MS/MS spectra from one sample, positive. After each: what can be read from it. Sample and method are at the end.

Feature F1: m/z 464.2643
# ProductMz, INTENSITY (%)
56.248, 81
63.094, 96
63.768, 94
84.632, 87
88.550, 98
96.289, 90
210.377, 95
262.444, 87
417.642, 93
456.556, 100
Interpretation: Tentative composition C25H38NO7+. This ion alone may not settle the call. Much of the strong signal is not assigned to this ion. The spectrum may be mixed. RT = 1015 s Collision energy 23.

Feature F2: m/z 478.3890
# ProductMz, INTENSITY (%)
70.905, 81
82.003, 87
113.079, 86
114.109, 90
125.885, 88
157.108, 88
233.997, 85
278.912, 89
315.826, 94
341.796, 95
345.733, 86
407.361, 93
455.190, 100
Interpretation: Tentative composition C29H52NO4+. This scan alone may not settle the call. Much of the strong signal is not assigned to this ion. The spectrum may be mixed. RT = 1020 s Collision energy 23.

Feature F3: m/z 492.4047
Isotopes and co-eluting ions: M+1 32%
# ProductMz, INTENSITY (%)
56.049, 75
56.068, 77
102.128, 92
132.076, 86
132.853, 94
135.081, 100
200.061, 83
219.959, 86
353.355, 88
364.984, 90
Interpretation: Tentative composition C30H54NO4+. RT = 1022 s Collision energy 23.

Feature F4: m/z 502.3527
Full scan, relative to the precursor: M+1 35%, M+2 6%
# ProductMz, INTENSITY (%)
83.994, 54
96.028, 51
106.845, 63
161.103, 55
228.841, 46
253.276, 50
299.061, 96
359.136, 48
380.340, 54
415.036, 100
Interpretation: Likely siloxane background ion. This scan alone may not settle the call. RT = 1016 s Collision energy 23.

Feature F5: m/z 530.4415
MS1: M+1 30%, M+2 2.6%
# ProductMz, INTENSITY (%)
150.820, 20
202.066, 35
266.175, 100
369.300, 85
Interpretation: Tentative composition C30H60NO6+. RT = 1021 s Collision energy 23.
Peak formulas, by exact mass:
- 266.175 C15H24NO3+
- 369.300 C22H41O4+

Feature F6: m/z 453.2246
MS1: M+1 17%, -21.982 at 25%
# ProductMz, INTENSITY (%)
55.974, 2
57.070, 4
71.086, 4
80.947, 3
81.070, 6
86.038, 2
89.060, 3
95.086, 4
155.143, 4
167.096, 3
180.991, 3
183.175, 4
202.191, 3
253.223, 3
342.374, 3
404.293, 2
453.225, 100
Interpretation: Tentative composition C25H34NaO6+. This scan alone may not settle the call. RT = 1021 s Collision energy 23.
Peak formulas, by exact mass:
- 57.070 C4H9+
- 71.086 C5H11+
- 81.070 C6H9+
- 95.086 C7H11+
- 155.143 C10H19O+
- 183.175 C12H23O+
- 453.225 C25H34NaO6+ (precursor)

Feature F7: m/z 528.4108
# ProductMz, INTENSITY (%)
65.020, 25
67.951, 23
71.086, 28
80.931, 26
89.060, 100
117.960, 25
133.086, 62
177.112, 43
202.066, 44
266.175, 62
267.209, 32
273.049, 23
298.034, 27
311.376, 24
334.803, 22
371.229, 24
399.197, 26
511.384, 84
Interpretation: Tentative composition C26H58NO9+. RT = 1019 s Collision energy 23.
Peak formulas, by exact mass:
- 71.086 C5H11+
- 89.060 C4H9O2+
- 133.086 C6H13O3+
- 177.112 C8H17O4+
- 266.175 C15H24NO3+
- 511.384 C26H55O9+ (NH3 lost)

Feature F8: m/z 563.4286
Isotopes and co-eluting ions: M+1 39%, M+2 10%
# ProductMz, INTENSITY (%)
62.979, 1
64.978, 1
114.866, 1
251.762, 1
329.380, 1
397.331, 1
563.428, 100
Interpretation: Tentative composition C32H60NaO6+. This scan alone may not settle the call. RT = 1021 s Collision energy 23.

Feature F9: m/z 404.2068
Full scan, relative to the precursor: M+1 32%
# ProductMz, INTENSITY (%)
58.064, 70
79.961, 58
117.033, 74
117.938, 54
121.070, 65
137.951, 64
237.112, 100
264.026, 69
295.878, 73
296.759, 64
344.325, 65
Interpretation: Tentative composition C22H30NO6+. Much of the strong signal is not assigned to this ion. RT = 1022 s Collision energy 23.

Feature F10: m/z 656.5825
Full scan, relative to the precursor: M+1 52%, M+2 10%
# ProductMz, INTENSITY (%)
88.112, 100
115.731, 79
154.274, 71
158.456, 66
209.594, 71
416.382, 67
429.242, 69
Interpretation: Tentative composition C39H78NO6+. This scan alone may not settle the call. Much of the strong signal is not assigned to this ion. RT = 1016 s Collision energy 23.

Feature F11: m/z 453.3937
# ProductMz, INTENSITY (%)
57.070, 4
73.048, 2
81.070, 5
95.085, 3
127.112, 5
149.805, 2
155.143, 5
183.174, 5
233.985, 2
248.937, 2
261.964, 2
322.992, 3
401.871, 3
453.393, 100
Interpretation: Tentative composition C28H53O4+. The spectrum may be mixed. RT = 1020 s Collision energy 23.
Ranked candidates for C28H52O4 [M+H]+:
- 0.05 (4-undecanoyloxycyclohexyl) undecanoate, CCCCCCCCCCC(=O)OC1CCC(OC(=O)CCCCCCCCCC)CC1
- 0.03 2-ethylhexanoyl 19-oxoicosanoate, CCCCC(CC)C(=O)OC(=O)CCCCCCCCCCCCCCCCCC(C)=O
- 0.92 not listed
Peak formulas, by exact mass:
- 57.070 C4H9+
- 81.070 C6H9+
- 95.085 C7H11+
- 127.112 C8H15O+
- 155.143 C10H19O+
- 183.174 C12H23O+
- 453.393 C28H53O4+ (precursor)

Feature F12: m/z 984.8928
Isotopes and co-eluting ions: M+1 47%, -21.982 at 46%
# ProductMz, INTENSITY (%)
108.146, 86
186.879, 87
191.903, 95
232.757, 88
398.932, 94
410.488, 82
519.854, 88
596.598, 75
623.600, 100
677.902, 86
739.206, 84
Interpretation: Tentative composition C63H118NO6+. This scan alone may not settle the call. Much of the strong signal is not assigned to this ion. RT = 1016 s Collision energy 23.

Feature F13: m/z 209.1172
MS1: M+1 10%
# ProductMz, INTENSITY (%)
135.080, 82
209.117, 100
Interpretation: Likely formula C12H16O3 ([M+H]+, ion C12H17O3+). RT = 1019 s Collision energy 23.
Peak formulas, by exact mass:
- 135.080 C9H11O+ (C3H6O2 lost)
- 209.117 C12H17O3+ (precursor)

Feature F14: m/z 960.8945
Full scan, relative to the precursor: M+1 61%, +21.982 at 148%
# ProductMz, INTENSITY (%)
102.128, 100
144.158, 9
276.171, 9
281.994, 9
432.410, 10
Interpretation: Tentative composition C61H118NO6+. RT = 1015 s Collision energy 23.

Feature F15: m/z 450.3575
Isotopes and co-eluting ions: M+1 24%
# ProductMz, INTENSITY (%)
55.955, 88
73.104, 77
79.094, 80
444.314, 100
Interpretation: Tentative composition C27H48NO4+. Much of the strong signal is not assigned to this ion. RT = 1017 s Collision energy 23.

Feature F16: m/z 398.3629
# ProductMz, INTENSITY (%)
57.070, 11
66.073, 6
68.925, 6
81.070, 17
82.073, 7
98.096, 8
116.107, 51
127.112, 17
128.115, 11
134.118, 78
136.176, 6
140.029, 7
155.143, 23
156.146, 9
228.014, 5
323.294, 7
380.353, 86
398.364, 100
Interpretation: A weak lead: FA 18:1 amide of diisopropanolamine, C24H47NO3, [M+H]+. The spectrum may be mixed. RT = 1018 s Collision energy 23.
Peak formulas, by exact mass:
- 57.070 C4H9+
- 81.070 C6H9+
- 98.096 C6H12N+
- 116.107 C6H14NO+
- 127.112 C8H15O+
- 134.118 C6H16NO2+
- 155.143 C10H19O+
- 323.294 C21H39O2+ (C3H9NO lost)
- 380.353 C24H46NO2+ (H2O lost)
- 398.364 C24H48NO3+ (precursor)

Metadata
Source: Homo sapiens
Acquired on: Thermo Orbitrap Exploris 240
Run details: material: cultured fibroblast cells; treatment: HCMV infection (TB40/E-GFP); time: 24 hours post infection; strain: HFF-hTERT fibroblasts; chromatography: Reversed phase; Phenomenex Kinetex C18 (100 x 2.1mm,2.6um)
Project: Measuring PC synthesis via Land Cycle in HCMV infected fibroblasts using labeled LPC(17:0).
